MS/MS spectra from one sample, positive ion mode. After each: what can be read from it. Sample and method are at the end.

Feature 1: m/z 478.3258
478.326 100 C24H49NO6P+ (precursor)
419.254 31 C21H40O6P+ loss of C3H9N
163.015 24 C5H8O4P+
124.999 14 C2H6O4P+
181.025 7 C5H10O5P+
184.072 6 C5H15NO4P+
155.009 4 C3H8O5P+
136.999 4 C3H6O4P+
283.262 3 C18H35O2+
95.085 2 C7H11+
337.272 2 C21H37O3+
109.101 2 C8H13+
239.236 1 C16H31O+
98.984 1
123.116 1
193.025 1
97.101 1
166.062 1
342.306 1
137.132 1
ID: Probably LPC O-16:2, C24H48NO6P, as [M+H]+. Observed at 916 s.

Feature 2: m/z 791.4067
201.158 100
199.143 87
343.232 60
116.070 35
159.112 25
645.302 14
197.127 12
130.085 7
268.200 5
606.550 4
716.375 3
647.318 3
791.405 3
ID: Fragments with one fitting formula: 159.112 C7H15N2O2+, 130.085 C6H12NO2+, 116.070 C5H10NO2+. Observed at 833 s.

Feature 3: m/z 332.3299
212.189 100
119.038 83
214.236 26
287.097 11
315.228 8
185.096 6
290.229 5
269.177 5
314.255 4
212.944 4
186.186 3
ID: The ion is C23H42N+. This scan alone may not settle the call. Much of the strong signal is not assigned to this ion. Observed at 885 s.

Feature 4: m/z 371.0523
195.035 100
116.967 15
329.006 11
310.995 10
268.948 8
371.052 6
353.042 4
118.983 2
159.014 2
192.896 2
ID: Likely metal adduct ion. Observed at 876 s.

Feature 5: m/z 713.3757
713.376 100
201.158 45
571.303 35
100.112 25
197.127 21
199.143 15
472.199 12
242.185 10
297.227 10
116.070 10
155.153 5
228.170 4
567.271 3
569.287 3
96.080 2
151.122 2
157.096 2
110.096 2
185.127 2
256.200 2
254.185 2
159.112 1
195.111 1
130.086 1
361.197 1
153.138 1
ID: Fragments with one fitting formula: 157.096 C7H13N2O2+, 155.153 C9H19N2+, 151.122 C9H15N2+, 116.070 C5H10NO2+, 100.112 C6H14N+, 96.080 C6H10N+. Observed at 849 s.

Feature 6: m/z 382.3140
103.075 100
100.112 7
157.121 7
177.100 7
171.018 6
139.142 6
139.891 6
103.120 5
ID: Fragments with one fitting formula: 103.075 C5H11O2+, 100.112 C6H14N+. Observed at 870 s.

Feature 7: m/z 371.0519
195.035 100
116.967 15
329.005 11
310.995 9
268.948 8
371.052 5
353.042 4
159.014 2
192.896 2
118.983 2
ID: Likely metal adduct ion. Observed at 940 s.

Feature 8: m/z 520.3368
184.072 100 C5H15NO4P+
104.106 72 C5H14NO+
461.251 57
460.248 26
520.333 26 C26H51NO7P+ (precursor)
105.110 11
502.325 7 C26H49NO6P+ loss of H2O
146.981 5
313.271 4
459.245 3
110.059 3
ID: Probably LPC 18:2, C26H50NO7P, as [M+H]+. Observed at 952 s.

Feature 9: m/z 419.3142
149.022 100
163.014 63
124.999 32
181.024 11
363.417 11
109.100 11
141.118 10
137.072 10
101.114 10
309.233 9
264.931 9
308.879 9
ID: Best ion formula, uncertain: C26H43O4+. This scan alone may not settle the call. Observed at 888 s.

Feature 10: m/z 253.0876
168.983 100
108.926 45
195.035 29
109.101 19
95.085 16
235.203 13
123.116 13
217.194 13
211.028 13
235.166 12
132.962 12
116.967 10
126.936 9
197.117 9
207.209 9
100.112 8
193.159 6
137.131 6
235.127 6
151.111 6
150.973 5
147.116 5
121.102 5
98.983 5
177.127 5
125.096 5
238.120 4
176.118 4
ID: Fragments with one fitting formula: 151.111 C10H15O+, 147.116 C11H15+, 123.116 C9H15+, 109.101 C8H13+, 95.085 C7H11+. Observed at 851 s.

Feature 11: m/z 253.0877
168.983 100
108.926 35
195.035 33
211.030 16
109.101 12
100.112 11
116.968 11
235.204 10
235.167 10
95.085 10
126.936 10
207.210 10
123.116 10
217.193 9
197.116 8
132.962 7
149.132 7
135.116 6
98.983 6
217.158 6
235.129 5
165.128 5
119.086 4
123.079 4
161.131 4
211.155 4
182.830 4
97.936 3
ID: Fragments with one fitting formula: 149.132 C11H17+, 135.116 C10H15+, 123.116 C9H15+, 109.101 C8H13+, 95.085 C7H11+. Observed at 914 s.

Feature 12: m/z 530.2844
389.230 100 C23H33O5+
485.338 91
359.159 18 C17H28O6P+
512.311 10
269.274 3
291.147 2
ID: The ion is C26H45NO8P+. This scan alone may not settle the call. Observed at 856 s.

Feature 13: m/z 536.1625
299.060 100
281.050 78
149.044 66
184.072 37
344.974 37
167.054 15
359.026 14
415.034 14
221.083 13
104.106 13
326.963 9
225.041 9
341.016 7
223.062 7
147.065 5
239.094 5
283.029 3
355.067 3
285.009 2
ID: Fragments with one fitting formula: 149.044 C5H9O5+, 147.065 C6H11O4+, 104.106 C5H14NO+. Observed at 845 s.

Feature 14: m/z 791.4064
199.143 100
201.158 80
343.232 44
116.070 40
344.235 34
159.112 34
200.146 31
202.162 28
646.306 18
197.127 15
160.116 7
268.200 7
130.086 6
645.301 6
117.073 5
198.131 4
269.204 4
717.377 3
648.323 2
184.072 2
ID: Fragments with one fitting formula: 159.112 C7H15N2O2+, 130.086 C6H12NO2+, 116.070 C5H10NO2+. Observed at 830 s.

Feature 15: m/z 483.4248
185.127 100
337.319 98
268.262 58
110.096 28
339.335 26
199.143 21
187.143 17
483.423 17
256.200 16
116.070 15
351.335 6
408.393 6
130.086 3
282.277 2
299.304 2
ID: Fragments with one fitting formula: 116.070 C5H10NO2+, 110.096 C7H12N+. Formula candidates: C27H55N4O3+ (95% of fragment height). Observed at 913 s.

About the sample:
Sample origin: Mus musculus
Instrument: LTQ Orbitrap Velos Pro
Time: 4 days
Material: lung
Method: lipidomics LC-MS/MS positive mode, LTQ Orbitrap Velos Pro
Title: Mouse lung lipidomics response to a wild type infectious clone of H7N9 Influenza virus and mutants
